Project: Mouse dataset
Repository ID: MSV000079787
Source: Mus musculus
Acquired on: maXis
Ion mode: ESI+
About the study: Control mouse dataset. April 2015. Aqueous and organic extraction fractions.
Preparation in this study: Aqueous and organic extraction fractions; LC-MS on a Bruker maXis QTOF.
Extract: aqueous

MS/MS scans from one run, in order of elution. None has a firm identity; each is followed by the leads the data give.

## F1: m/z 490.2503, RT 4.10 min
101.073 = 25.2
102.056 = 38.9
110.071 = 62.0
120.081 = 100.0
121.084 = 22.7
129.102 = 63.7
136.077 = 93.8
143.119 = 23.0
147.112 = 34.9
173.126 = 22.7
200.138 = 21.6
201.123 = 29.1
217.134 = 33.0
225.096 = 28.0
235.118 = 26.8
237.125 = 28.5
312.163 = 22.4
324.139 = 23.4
Low-mass fragments fit 147.112 C6H15N2O2+, 136.077 C8H10NO+, 120.081 C8H10N+, 102.056 C4H8NO2+. Commonly read as 136.077 (tyrosine immonium), 120.081 (phenylalanine immonium), though other structures fit. No confident formula. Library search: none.

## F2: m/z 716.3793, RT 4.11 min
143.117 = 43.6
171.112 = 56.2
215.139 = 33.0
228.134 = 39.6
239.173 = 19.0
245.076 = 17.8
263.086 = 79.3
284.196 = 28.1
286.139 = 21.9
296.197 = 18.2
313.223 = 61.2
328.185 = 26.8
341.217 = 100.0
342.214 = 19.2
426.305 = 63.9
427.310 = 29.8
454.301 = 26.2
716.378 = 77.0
No confident formula. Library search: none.

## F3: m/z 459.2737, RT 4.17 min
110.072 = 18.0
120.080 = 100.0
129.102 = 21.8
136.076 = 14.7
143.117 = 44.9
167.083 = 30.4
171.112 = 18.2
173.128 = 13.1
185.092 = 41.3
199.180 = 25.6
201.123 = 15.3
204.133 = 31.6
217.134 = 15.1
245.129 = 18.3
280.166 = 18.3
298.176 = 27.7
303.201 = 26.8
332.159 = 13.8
Low-mass fragments fit 136.076 C8H10NO+. No confident formula. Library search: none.
